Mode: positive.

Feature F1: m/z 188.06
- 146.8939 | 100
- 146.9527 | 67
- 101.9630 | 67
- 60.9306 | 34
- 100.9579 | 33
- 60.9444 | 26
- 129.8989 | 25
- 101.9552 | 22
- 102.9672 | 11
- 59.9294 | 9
Likely inorganic or metal-containing ion. Confidence 0.80. Eluted at 16.8 min.

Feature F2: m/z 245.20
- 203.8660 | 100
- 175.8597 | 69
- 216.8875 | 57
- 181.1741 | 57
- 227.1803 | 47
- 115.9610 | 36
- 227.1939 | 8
Likely inorganic or metal-containing ion. Confidence 0.80. Eluted at 16.7 min.

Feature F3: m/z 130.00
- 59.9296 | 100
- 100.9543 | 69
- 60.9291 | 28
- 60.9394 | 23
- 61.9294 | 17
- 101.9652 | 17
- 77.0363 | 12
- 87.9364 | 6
Likely inorganic or metal-containing ion. Confidence 0.80. Eluted at 16.8 min.

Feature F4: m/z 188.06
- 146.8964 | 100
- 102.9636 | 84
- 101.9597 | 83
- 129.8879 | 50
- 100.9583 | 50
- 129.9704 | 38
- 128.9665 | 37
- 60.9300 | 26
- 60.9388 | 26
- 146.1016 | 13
Likely inorganic or metal-containing ion. A better scan would help confirm this. Confidence 0.78. Eluted at 16.7 min.

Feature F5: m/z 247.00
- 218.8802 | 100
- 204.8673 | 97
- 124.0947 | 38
Likely inorganic or metal-containing ion. A better scan would help confirm this. Confidence 0.78. Eluted at 16.8 min.

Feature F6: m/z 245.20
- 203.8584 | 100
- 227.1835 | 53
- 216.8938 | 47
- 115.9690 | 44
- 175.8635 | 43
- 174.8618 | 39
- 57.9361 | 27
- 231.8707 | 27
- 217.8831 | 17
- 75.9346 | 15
Likely inorganic or metal-containing ion. A better scan would help confirm this. Confidence 0.78. Eluted at 16.8 min.

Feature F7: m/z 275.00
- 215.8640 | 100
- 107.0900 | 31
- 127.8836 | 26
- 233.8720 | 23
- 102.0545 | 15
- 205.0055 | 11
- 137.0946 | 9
Likely inorganic or metal-containing ion. A better scan would help confirm this. Confidence 0.78. Eluted at 16.7 min.

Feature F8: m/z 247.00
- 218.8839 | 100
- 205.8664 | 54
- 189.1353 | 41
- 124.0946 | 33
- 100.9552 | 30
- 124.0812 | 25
Likely inorganic or metal-containing ion. A better scan would help confirm this. Confidence 0.78. Eluted at 16.7 min.

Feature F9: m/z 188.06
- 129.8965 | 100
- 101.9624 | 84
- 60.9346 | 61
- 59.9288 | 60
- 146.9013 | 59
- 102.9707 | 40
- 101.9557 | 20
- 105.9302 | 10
Likely inorganic or metal-containing ion. Confidence 0.80. Eluted at 16.8 min.

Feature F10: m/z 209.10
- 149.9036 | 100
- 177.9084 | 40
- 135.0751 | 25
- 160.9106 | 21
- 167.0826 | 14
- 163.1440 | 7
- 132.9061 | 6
Likely inorganic or metal-containing ion. A better scan would help confirm this. Confidence 0.78. Eluted at 16.8 min.

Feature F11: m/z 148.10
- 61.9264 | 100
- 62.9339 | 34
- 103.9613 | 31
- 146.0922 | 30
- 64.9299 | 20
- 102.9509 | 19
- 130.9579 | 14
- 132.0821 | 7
Likely inorganic or metal-containing ion. Confidence 0.80. Eluted at 16.7 min.

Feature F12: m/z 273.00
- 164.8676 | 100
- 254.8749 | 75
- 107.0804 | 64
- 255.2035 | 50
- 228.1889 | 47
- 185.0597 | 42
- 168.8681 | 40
Likely inorganic or metal-containing ion. A better scan would help confirm this. Confidence 0.78. Eluted at 16.8 min.

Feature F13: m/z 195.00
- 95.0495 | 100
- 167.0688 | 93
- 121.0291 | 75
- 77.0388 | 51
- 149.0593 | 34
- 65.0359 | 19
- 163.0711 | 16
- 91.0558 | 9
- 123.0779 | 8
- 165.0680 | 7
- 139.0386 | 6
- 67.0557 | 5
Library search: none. Formula: undetermined. Eluted at 16.8 min.

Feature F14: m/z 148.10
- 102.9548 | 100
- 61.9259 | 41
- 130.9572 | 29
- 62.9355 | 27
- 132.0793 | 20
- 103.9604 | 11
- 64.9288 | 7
Likely inorganic or metal-containing ion. Confidence 0.80. Eluted at 16.8 min.

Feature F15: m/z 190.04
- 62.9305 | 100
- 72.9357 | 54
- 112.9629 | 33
Likely inorganic or metal-containing ion. A better scan would help confirm this. Confidence 0.78. Eluted at 16.8 min.

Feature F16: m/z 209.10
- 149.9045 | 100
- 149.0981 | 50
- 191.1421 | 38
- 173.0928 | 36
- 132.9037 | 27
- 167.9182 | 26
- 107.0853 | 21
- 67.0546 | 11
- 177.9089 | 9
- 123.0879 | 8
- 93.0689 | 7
Likely inorganic or metal-containing ion. A better scan would help confirm this. Confidence 0.78. Eluted at 16.7 min.

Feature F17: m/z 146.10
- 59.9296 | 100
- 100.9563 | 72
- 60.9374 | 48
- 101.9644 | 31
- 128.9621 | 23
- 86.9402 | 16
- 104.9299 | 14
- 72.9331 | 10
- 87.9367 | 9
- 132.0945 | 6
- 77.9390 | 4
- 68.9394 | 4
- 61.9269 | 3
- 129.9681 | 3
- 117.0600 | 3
Likely inorganic or metal-containing ion. Confidence 0.80. Eluted at 16.8 min.

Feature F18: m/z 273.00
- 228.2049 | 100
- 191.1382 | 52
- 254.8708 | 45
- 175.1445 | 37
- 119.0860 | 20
Likely inorganic or metal-containing ion. A better scan would help confirm this. Confidence 0.78. Eluted at 16.7 min.

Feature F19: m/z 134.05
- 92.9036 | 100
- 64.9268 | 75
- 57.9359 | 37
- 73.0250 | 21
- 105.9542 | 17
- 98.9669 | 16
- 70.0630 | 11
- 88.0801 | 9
Likely inorganic or metal-containing ion. Confidence 0.80. Eluted at 16.8 min.

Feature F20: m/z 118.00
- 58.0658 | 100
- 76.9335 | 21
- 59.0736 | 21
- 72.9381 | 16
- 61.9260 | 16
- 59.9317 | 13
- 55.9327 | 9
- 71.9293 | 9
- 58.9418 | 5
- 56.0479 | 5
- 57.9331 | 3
Likely inorganic or metal-containing ion. A better scan would help confirm this. Confidence 0.78. Eluted at 16.8 min.

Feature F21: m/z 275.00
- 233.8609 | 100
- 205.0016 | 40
Likely inorganic or metal-containing ion. A better scan would help confirm this. Confidence 0.78. Eluted at 16.7 min.

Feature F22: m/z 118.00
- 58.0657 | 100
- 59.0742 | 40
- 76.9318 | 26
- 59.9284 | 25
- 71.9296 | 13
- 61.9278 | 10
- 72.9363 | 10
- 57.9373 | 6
Likely inorganic or metal-containing ion. A better scan would help confirm this. Confidence 0.78. Eluted at 16.7 min.

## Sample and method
Instrument: ABI Sciex 5600 TripleTOF
Sample: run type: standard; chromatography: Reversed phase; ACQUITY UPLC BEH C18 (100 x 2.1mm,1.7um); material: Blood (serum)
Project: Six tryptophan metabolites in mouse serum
